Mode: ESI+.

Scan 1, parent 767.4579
599.392:11 442.376:31 441.373:91[C30H49O2+] 424.366:34 423.362:100[C30H47O+] 405.352:15[C30H45+] 383.331:10[C27H43O+] 247.205:12[C17H27O+] 233.190:10[C16H25O+] 221.190:14[C15H25O+] 219.175:12[C15H23O+] 217.195:15[C16H25+] 215.179:11[C16H23+] 203.180:28[C15H23+] 177.164:12[C13H21+] 163.148:9[C12H19+] 159.029:14[C6H7O5+] 141.018:43[C6H5O4+]
Call: [M+H]+ of C41H66O13; probably Soyasaponin IV, CC1(C)CC(O)C2(C)CCC3(C)C(=CCC4C5(C)CCC(OC6OC(C(=O)O)C(O)C(O)C6OC6OCC(O)C(O)C6O)C(C)(CO)C5CCC43C)C2C1 or a near isomer. Estimated probability 0.85. Observed at 5.9 min.
Ranked candidates for C41H66O13 [M+H]+: Soyasaponin IV, CC1(C)CC(O)C2(C)CCC3(C)C(=CCC4C5(C)CCC(OC6OC(C(=O)O)C(O)C(O)C6OC6OCC(O)C(O)C6O)C(C)(CO)C5CCC43C)C2C1 0.31; CC1(C)CC(O)C2(C)CCC3(C)C(=CCC4C5(C)CCC(OC6OC(C(=O)O)C(O)C(O)C6OC6OC(CO)C(O)C6O)C(C)(CO)C5CCC43C)C2C1 0.05; not listed 0.64

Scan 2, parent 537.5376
537.541:3[C34H69N2O2+ precursor] 381.799:2 300.310:5 299.306:31[C18H39N2O+] 284.282:2 283.283:18 282.279:100[C18H36NO+] 281.295:14[C18H37N2+] 203.050:4
Call: [M+H]+ of C34H68N2O2; a weak lead is N-[2-(hexadecanoylamino)ethyl]hexadecanamide, CCCCCCCCCCCCCCCC(=O)NCCNC(=O)CCCCCCCCCCCCCCC or something close to it. Class: Fatty Acyls. Estimated probability 0.68. Observed at 12.0 min.
Ranked candidates for C34H68N2O2 [M+H]+: N-[2-(hexadecanoylamino)ethyl]hexadecanamide, CCCCCCCCCCCCCCCC(=O)NCCNC(=O)CCCCCCCCCCCCCCC 0.68; not listed 0.32

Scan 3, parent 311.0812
311.081:23[C12H15N4O4S+ precursor] 245.103:13[C12H13N4O2+ (loss of H2O2S)] 230.080:4 218.023:8[C6H8N3O4S+ (loss of C6H7N)] 173.058:7 157.080:6 157.014:3 156.077:100[C6H10N3O2+] 156.012:39[C6H6NO2S+] 155.069:8 154.061:10[C6H8N3O2+] 141.052:3 127.050:4 125.059:3 109.049:2 108.045:33[C6H6NO+] 92.051:16
Call: Likely Sulfadimethoxine, COc1cc(NS(=O)(=O)c2ccc(N)cc2)nc(OC)n1 (C12H14N4O4S, [M+H]+). Estimated probability 0.79. Observed at 4.4 min.
Ranked candidates for C12H14N4O4S [M+H]+: Sulfadimethoxine, COc1cc(NS(=O)(=O)c2ccc(N)cc2)nc(OC)n1 0.79; sulphamoprine, COc1cc(OC)nc(NS(=O)(=O)c2ccc(N)cc2)n1 0.09; Sulfadoxine, COc1ncnc(NS(=O)(=O)c2ccc(N)cc2)c1OC 0.05; not listed 0.07

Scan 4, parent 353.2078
353.207:100[C18H29N2O5+ precursor] 239.138:9[C12H19N2O3+] 237.123:2 222.131:12 221.128:84[C12H17N2O2+] 193.133:9[C11H17N2O+] 181.059:2 176.126:5 175.124:42[C11H15N2+] 133.075:2 119.060:2 107.060:4[C6H7N2+]
Call: C18H29N2O5+; most likely C18H28N2O5 as [M+H]+. No structure assigned. Estimated probability 0.72. Observed at 4.2 min.

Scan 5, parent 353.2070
353.207:81[C18H29N2O5+ precursor] 351.188:8 307.202:7[C17H27N2O3+ (loss of CH2O2)] 240.132:7 239.139:14[C12H19N2O3+] 238.124:9 237.122:44 222.131:9 221.129:100[C12H17N2O2+] 194.117:18 191.118:19[C11H15N2O+] 175.123:53[C11H15N2+] 161.108:9[C10H13N2+] 151.077:9 148.114:7 138.054:17 110.060:12[C6H8NO+] 107.059:7
Call: Ion formula probably C18H29N2O5+. Estimated probability 0.77. Observed at 4.2 min.

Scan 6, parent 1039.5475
599.393:11[C36H55O7+] 581.373:5 568.408:8 567.401:11 441.373:5[C30H49O2+] 425.372:7 424.367:36 423.362:100[C30H47O+] 406.357:7 405.352:19[C30H45+] 381.263:6[C22H37O5+] 217.196:9[C16H25+] 203.180:7[C15H23+] 159.029:7[C6H7O5+] 147.062:8 145.049:24[C6H9O4+] 129.054:8 127.039:14[C6H7O3+]
Call: [M+H]+ of C53H82O20; probably 3-Rha(1-2)Ara(1-2)GluA-22-DDMP Soyasaponenol B (NMR), CC1=C(O)C(=O)CC(OC2CC(C)(C)CC3C4=CCC5C6(C)CCC(OC7OC(C(=O)O)C(O)C(O)C7OC7OCC(O)C(O)C7OC7OC(C)C(O)C(O)C7O)C(C)(CO)C6CCC5(C)C4(C)CCC23C)O1 or a near isomer. Class: Organooxygen compounds. Estimated probability 0.79. Observed at 6.2 min.
Ranked candidates for C53H82O20 [M+H]+: 3-Rha(1-2)Ara(1-2)GluA-22-DDMP Soyasaponenol B (NMR), CC1=C(O)C(=O)CC(OC2CC(C)(C)CC3C4=CCC5C6(C)CCC(OC7OC(C(=O)O)C(O)C(O)C7OC7OCC(O)C(O)C7OC7OC(C)C(O)C(O)C7O)C(C)(CO)C6CCC5(C)C4(C)CCC23C)O1 0.79; not listed 0.21

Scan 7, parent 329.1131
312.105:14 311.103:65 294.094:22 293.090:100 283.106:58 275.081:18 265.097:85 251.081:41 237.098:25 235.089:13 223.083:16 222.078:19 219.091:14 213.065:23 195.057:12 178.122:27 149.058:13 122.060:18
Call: Neutral losses: H2O to 311.103, 3 H2O to 275.081, CH2O2 + H2O to 265.097. Fragments with one fitting formula: 122.060 C7H8NO+. No formula scored well. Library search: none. Observed at 4.5 min.

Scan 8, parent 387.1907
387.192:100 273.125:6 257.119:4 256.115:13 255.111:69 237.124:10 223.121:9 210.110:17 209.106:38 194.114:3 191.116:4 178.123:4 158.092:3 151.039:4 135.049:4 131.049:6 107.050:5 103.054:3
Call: Fragments with one fitting formula: 131.049 C9H7O+, 107.050 C7H7O+. No formula scored well. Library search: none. Observed at 4.3 min.

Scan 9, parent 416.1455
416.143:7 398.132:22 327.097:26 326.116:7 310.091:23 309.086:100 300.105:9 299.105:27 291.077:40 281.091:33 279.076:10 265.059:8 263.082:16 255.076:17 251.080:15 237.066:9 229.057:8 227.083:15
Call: C20H22N3O7+; most likely C20H21N3O7 as [M+H]+. No structure assigned. Observed at 4.5 min.

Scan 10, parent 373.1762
373.175:100[C20H25N2O5+ precursor] 226.127:7 225.122:27 208.115:17 207.113:84[C11H15N2O2+] 179.119:8[C10H15N2O+] 170.056:4 161.108:35[C10H13N2+] 131.051:23 120.081:9[C8H10N+] 107.050:22[C7H7O+] 103.055:28[C8H7+] 79.056:8
Call: C20H25N2O5+; most likely C20H24N2O5 as [M+H]+. No structure assigned. This scan alone may not settle the call. Estimated probability 0.79. Observed at 4.1 min.

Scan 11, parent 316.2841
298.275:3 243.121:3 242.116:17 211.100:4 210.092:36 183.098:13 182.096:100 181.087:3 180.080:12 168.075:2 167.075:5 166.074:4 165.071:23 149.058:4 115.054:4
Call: Ion formula probably C18H38NO3+. This scan alone may not settle the call. Much of the strong signal is not assigned to this ion. Observed at 6.3 min.

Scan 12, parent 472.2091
441.185:25 440.182:89[C23H26N3O6+ (loss of CH4O)] 423.174:8 422.171:12[C23H24N3O5+ (loss of CH6O2)] 395.175:9 394.176:24[C22H24N3O4+ (loss of C2H6O3)] 392.161:7[C22H22N3O4+ (loss of C2H8O3)] 328.101:14 327.099:90[C17H15N2O5+] 310.087:8 309.086:31 300.105:21 299.103:100[C16H15N2O4+] 291.077:6 283.070:15[C12H13NO7+•] 281.092:23[C16H13N2O3+] 265.057:6 251.083:11[C15H11N2O2+]
Call: C24H30N3O7+; most likely C24H29N3O7 as [M+H]+. No structure assigned. Estimated probability 0.89. Observed at 5.5 min.

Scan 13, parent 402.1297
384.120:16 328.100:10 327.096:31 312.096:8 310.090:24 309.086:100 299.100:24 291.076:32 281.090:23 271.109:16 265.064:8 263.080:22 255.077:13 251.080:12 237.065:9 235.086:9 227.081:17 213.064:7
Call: C19H20N3O7+; most likely C19H19N3O7 as [M+H]+. No structure assigned. Observed at 4.2 min.

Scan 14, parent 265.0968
265.097:87[C16H13N2O2+ precursor] 248.092:12 247.086:38 235.086:9[C15H11N2O+ (loss of CH2O)] 223.087:5[C14H11N2O+ (loss of C2H2O)] 220.094:7 219.092:22[C15H11N2+ (loss of CH2O2)] 209.106:3 208.098:3 207.089:27 206.084:100[C14H10N2+•] 205.077:4 193.077:2 185.070:14[C11H9N2O+ (loss of C5H4O)] 167.061:11[C11H7N2+ (loss of C5H6O2)]
Call: Likely Perlolyrine, OCc1ccc(-c2nccc3c2[nH]c2ccccc23)o1 (C16H12N2O2, [M+H]+). Estimated probability 0.74. Observed at 4.0 min.
Ranked candidates for C16H12N2O2 [M+H]+: Perlolyrine, OCc1ccc(-c2nccc3c2[nH]c2ccccc23)o1 0.74; not listed 0.26

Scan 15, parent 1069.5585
599.390:12 568.410:11 567.402:17 425.369:6 424.365:27 423.363:100[C30H47O+] 405.353:20[C30H45+] 393.360:6 217.193:10 207.173:6 205.162:10 203.180:7[C15H23+] 163.060:6[C6H11O5+] 147.065:7[C6H11O4+] 145.049:27[C6H9O4+] 141.011:6 127.039:11[C6H7O3+] 101.023:6[C4H5O3+]
Call: [M+H]+ of C54H84O21; a weak lead is Soyasaponin bg, CC1=C(O)C(=O)CC(OC2CC(C)(C)CC3C4=CCC5C6(C)CCC(OC7OC(C(=O)O)C(O)C(O)C7OC7OC(CO)C(O)C(O)C7OC7OC(C)C(O)C(O)C7O)C(C)(CO)C6CCC5(C)C4(C)CCC23C)O1 or something close to it. Estimated probability 0.69. Observed at 6.1 min.
Ranked candidates for C54H84O21 [M+H]+: Soyasaponin bg, CC1=C(O)C(=O)CC(OC2CC(C)(C)CC3C4=CCC5C6(C)CCC(OC7OC(C(=O)O)C(O)C(O)C7OC7OC(CO)C(O)C(O)C7OC7OC(C)C(O)C(O)C7O)C(C)(CO)C6CCC5(C)C4(C)CCC23C)O1 0.69; not listed 0.31

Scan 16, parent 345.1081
328.100:16 327.097:100 310.089:14 309.087:85[C17H13N2O4+ (loss of 2 H2O)] 300.106:14 299.102:77[C16H15N2O4+ (loss of CH2O2)] 291.076:28[C17H11N2O3+ (loss of 3 H2O)] 281.092:47[C16H13N2O3+ (loss of CH2O2 + H2O)] 263.081:24[C16H11N2O2+ (loss of CH6O4)] 255.077:12[C14H11N2O3+ (loss of C3H6O3)] 251.081:26[C15H11N2O2+ (loss of C2H6O4)] 237.065:13[C14H9N2O2+] 235.088:13[C15H11N2O+] 227.080:17 225.067:13[C13H9N2O2+] 213.066:18[C12H9N2O2+] 209.071:9[C13H9N2O+] 195.055:14[C12H7N2O+]
Call: C17H17N2O6+; most likely C17H16N2O6 as [M+H]+. No structure assigned. Estimated probability 0.99. Observed at 4.0 min.

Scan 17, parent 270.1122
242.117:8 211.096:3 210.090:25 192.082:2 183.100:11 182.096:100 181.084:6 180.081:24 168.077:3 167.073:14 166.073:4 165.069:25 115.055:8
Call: Tentative formulas, best first: C16H16NO3+ (score 0.91, explains 41%). Top candidate: [M+H]+ of C16H15NO3. If C16H16NO3+: main product ions: 182.096 C13H12N+, 180.081 C13H10N+, 115.055 C9H7+. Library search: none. Observed at 6.3 min.

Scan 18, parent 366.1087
366.107:2[C19H16N3O5+ precursor] 361.003:4 309.087:8[C17H13N2O4+ (loss of C2H3NO)] 291.074:4 282.098:2 281.093:18[C16H13N2O3+ (loss of C3H3NO2)] 264.083:18 263.081:100[C16H11N2O2+] 235.088:3 234.083:3 207.091:4 206.083:8
Call: C19H16N3O5+; most likely C19H15N3O5 as [M+H]+. No structure assigned. This scan alone may not settle the call. Estimated probability 0.81. Observed at 4.9 min.
Ranked candidates for C19H15N3O5 [M+H]+: O=C(O)CNC(=O)c1cc2c([nH]c3ccccc32)c(-c2ccc(CO)o2)n1 (in silico) 0.11; O=C(O)CNC(=O)c1nc(-c2ccc(Oc3ccccc3)cn2)ccc1O 0.09; not listed 0.80

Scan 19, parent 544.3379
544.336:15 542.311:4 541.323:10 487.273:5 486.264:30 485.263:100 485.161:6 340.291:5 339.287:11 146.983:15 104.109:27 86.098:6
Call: The ion is C26H52NNaO7P+. Observed at 7.2 min.

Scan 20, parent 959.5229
615.389:11[C36H55O8+] 597.379:8[C36H53O7+] 458.371:21 457.367:69[C30H49O3+] 440.360:32 439.357:100[C30H47O2+] 422.349:15 421.347:51[C30H45O+] 409.346:9[C29H45O+] 233.190:14[C16H25O+] 207.174:17[C14H23O+] 205.159:10[C14H21O+] 189.164:10[C14H21+] 163.060:9[C6H11O5+] 159.029:11[C6H7O5+] 147.066:15[C6H11O4+] 141.018:15[C6H5O4+] 129.055:12[C6H9O3+]
Call: [M+H]+ of C48H78O19; a weak lead is CC1OC(OC2C(OC3C(OC4CCC5(C)C(CCC6(C)C5CC=C5C7CC(C)(CO)CC(O)C7(C)CCC56C)C4(C)CO)OC(C(=O)O)C(O)C3O)OC(CO)C(O)C2O)C(O)C(O)C1O or something close to it. Estimated probability 0.53. Observed at 4.9 min.
Ranked candidates for C48H78O19 [M+H]+: CC1OC(OC2C(OC3C(OC4CCC5(C)C(CCC6(C)C5CC=C5C7CC(C)(CO)CC(O)C7(C)CCC56C)C4(C)CO)OC(C(=O)O)C(O)C3O)OC(CO)C(O)C2O)C(O)C(O)C1O 0.26; soyasaponin A3, CC1OC(OC2C(OC3C(OC4CCC5(C)C(CCC6(C)C5CC=C5C7CC(C)(C)C(O)C(O)C7(C)CCC56C)C4(C)CO)OC(C(=O)O)C(O)C3O)OC(CO)C(O)C2O)C(O)C(O)C1O 0.11; CC1OC(OC2C(OC3C(OC4CCC5(C)C(CCC6(C)C5CC=C5C7CC(C)(CO)C(C)C(O)C7(C)CCC56C)C4CO)OC(C(=O)O)C(O)C3O)OC(CO)C(O)C2O)C(O)C(O)C1O 0.05; not listed 0.58

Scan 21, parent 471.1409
441.143:7 394.116:6 393.111:8 327.099:16[C17H15N2O5+] 310.090:21 309.087:100[C17H13N2O4+] 299.104:11 292.078:15 291.076:46[C17H11N2O3+] 290.090:10 282.096:6 281.091:22 279.076:7[C16H11N2O3+] 265.098:6[C16H13N2O2+] 264.085:7 263.082:47[C16H11N2O2+] 248.089:7 247.087:46[C16H11N2O+]
Call: C23H23N2O9+; most likely C23H22N2O9 as [M+H]+. No structure assigned. Estimated probability 0.72. Observed at 4.2 min.

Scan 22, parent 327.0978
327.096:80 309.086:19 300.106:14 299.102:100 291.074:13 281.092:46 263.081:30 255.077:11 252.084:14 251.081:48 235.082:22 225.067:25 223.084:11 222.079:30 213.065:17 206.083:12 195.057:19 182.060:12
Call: Neutral losses: CH2O2 to 281.092, CH2O2 + H2O to 263.081. No formula scored well. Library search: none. Observed at 4.0 min.

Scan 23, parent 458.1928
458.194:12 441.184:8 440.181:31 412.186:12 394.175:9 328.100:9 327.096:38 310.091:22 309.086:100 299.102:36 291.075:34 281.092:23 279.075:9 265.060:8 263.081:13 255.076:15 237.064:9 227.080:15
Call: C23H28N3O7+; most likely C23H27N3O7 as [M+H]+. No structure assigned. Observed at 5.2 min.

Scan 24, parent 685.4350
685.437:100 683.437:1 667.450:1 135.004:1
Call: The ion is C42H63NaO4P+. Another ion of the same compound would help confirm this. Observed at 11.8 min.

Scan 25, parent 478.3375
478.334:23[C24H48NO8+ precursor] 461.328:21 460.328:60[C24H46NO7+ (loss of H2O)] 443.317:14 442.316:22[C24H44NO6+ (loss of 2 H2O)] 424.304:23 341.290:7 340.287:17 322.277:15 280.268:8 263.238:7 206.102:100[C8H16NO5+] 204.087:24[C8H14NO5+] 188.090:13 186.076:17[C8H12NO4+] 162.073:7 144.065:13[C6H10NO3+] 97.029:9[C5H5O2+]
Call: C24H48NO8+; most likely C24H47NO8 as [M+H]+. No structure assigned. This scan alone may not settle the call. Estimated probability 0.90. Observed at 6.1 min.

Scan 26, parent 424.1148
424.116:4[C21H18N3O7+ precursor] 310.089:4 309.086:20 291.076:8[C17H11N2O3+] 290.095:2 282.098:5 281.092:29[C16H13N2O3+] 265.088:2 264.084:19 263.081:100[C16H11N2O2+] 235.086:3 207.092:3 206.082:5[C11H12NO3+]
Call: C21H18N3O7+; most likely C21H17N3O7 as [M+H]+. No structure assigned. Estimated probability 0.85. Observed at 4.7 min.
Ranked candidates for C21H17N3O7 [M+H]+: O=C(O)CC(NC(=O)c1cc2c([nH]c3ccccc32)c(-c2ccc(CO)o2)n1)C(=O)O (in silico) 0.17; not listed 0.83

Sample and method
Source given for the study: food metagenome
MS platform: maXis
Study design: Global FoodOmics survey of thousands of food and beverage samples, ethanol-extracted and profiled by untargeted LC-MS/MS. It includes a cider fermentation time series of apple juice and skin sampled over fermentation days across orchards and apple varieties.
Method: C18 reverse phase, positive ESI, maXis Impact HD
Extract: ethanol-water
Material: food
Title: GFOP - Food - Plate1-26;28
MassIVE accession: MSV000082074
